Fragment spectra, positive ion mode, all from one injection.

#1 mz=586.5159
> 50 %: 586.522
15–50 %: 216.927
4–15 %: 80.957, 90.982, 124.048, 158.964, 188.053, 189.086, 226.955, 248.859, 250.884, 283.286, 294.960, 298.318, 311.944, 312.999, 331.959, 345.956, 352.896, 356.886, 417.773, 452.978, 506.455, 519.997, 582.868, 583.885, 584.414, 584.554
The ion is C36H69NNaO3+. This ion alone may not settle the call. Observed at 9.8 min.

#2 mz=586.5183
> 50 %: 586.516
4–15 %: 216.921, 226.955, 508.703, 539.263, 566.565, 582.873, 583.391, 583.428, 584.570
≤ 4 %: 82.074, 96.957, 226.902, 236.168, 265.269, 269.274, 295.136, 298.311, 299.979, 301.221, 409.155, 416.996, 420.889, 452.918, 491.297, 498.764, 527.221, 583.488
The ion is C36H69NNaO3+. This ion alone may not settle the call. Observed at 9.9 min.

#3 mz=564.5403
> 50 %: 264.270 [C18H34N+], 546.526 [C36H68NO2+ (H2O lost)]
15–50 %: 226.953, 547.524
4–15 %: 90.981, 109.109, 158.968, 252.277, 252.878, 262.258, 265.275, 274.765, 282.280 [C18H36NO+], 283.286, 310.313 [C20H40NO+], 362.926, 430.913, 528.514 [C36H66NO+ (2 H2O lost)], 548.523, 561.342
≤ 4 %: 120.996, 189.169, 209.073, 252.234, 298.279, 298.359, 508.299, 549.548
C36H70NO3+; most likely C36H69NO3 as [M+H]+. No structure assigned. A better scan would help confirm this. Estimated probability 0.88. Observed at 9.9 min.

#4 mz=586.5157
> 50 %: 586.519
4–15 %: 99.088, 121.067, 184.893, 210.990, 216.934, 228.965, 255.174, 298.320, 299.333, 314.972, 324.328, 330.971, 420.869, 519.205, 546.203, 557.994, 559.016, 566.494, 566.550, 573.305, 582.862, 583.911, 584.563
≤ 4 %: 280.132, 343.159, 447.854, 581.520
The ion is C36H69NNaO3+. This ion alone may not settle the call. Observed at 9.9 min.

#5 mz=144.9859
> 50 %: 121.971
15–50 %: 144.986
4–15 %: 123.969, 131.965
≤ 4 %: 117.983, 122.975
Ion formula probably C5H2N2NaS+. Much of the strong signal is not assigned to this ion. Observed at 9.9 min.

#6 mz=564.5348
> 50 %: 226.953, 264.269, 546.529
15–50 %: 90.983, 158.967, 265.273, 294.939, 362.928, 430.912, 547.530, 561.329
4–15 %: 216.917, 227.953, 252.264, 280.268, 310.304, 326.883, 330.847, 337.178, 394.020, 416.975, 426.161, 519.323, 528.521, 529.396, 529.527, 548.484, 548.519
The ion is C36H70NO3+. Much of the strong signal is not assigned to this ion. Observed at 9.9 min.

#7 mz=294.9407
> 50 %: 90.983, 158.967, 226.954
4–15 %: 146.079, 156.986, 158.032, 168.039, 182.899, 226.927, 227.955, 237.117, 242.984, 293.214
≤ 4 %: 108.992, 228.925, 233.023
Reads as inorganic or metal-containing ion. Estimated probability 0.80. Observed at 9.9 min.

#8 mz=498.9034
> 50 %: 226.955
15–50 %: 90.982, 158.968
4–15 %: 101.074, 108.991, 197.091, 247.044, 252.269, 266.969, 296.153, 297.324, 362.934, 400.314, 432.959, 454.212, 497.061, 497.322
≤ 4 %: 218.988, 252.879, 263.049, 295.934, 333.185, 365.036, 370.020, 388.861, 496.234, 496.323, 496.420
Reads as inorganic or metal-containing ion. A better scan would help confirm this. Estimated probability 0.65. Observed at 10.0 min.

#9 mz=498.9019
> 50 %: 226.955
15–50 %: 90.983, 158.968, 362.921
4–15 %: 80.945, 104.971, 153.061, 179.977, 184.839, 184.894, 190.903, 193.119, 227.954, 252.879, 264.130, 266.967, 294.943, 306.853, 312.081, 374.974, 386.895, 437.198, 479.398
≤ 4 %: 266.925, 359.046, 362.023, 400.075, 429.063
Reads as inorganic or metal-containing ion. A better scan would help confirm this. Estimated probability 0.63. Observed at 10.0 min.

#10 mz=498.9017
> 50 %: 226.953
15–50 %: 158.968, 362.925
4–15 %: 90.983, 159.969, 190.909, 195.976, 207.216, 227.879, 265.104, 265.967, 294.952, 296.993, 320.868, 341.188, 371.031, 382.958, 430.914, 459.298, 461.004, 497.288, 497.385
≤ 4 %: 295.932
Reads as inorganic or metal-containing ion. A better scan would help confirm this. Estimated probability 0.66. Observed at 10.0 min.

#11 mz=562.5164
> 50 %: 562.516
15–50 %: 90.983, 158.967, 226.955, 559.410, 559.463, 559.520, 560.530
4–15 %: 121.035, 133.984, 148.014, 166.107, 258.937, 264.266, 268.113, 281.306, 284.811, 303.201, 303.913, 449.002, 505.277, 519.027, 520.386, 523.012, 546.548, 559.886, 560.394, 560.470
Ion formula probably C36H68NO3+. A better scan would help confirm this. Much of the strong signal is not assigned to this ion. Observed at 10.0 min.

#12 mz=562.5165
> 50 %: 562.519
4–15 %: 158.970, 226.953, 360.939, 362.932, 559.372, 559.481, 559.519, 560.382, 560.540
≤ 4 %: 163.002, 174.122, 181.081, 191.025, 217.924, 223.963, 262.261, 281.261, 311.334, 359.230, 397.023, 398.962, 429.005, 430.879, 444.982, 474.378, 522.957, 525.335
Ion formula probably C36H68NO3+. A better scan would help confirm this. Observed at 10.0 min.

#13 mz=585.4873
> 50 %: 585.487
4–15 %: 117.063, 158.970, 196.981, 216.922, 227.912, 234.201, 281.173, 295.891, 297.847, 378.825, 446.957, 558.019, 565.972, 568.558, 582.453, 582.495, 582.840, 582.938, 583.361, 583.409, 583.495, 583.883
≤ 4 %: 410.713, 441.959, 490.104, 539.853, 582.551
Ion formula probably C36H66NaO4+. A better scan would help confirm this. Observed at 10.1 min.

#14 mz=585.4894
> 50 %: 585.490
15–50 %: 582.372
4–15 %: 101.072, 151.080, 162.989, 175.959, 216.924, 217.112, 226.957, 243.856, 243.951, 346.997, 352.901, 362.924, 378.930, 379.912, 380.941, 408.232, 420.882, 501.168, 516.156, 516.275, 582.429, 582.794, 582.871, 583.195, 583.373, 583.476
Ion formula probably C36H66NaO4+. A better scan would help confirm this. Observed at 10.1 min.

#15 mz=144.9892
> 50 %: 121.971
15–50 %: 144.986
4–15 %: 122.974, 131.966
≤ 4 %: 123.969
Reads as inorganic or metal-containing ion. Estimated probability 0.80. Observed at 10.1 min.

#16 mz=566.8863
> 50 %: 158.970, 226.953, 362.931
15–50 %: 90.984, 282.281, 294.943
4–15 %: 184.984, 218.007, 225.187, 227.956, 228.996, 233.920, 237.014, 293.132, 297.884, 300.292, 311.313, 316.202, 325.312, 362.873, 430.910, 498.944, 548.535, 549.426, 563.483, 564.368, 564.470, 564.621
Reads as inorganic or metal-containing ion. A better scan would help confirm this. Estimated probability 0.73. Observed at 10.1 min.

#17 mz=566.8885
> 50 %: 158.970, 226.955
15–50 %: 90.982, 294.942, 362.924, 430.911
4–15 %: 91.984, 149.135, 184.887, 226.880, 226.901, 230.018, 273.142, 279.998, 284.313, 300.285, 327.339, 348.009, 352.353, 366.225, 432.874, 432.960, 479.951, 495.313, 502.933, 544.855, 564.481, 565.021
Reads as inorganic or metal-containing ion. A better scan would help confirm this. Estimated probability 0.67. Observed at 10.1 min.

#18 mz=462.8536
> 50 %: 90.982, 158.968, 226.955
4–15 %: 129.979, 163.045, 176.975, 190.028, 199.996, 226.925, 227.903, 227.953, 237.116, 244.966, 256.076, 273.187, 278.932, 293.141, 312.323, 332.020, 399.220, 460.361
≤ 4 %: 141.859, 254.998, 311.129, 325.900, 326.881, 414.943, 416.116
Reads as inorganic or metal-containing ion. A better scan would help confirm this. Estimated probability 0.59. Observed at 10.1 min.

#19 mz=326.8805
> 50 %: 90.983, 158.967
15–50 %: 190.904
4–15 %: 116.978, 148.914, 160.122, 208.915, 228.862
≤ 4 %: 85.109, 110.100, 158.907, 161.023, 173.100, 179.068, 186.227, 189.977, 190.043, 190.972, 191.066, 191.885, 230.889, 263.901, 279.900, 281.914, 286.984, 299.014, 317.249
Reads as inorganic or metal-containing ion. A better scan would help confirm this. Estimated probability 0.60. Observed at 10.1 min.

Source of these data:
Organism: Homo sapiens
Mass spectrometer: impact
Sample metadata: time: day 24; extract: ethanol-water (9:1); method: C18 reverse phase, ESI positive, Maxis Impact HD; material: feces; clinical group: healthy
Data set: Malawi Legume Study
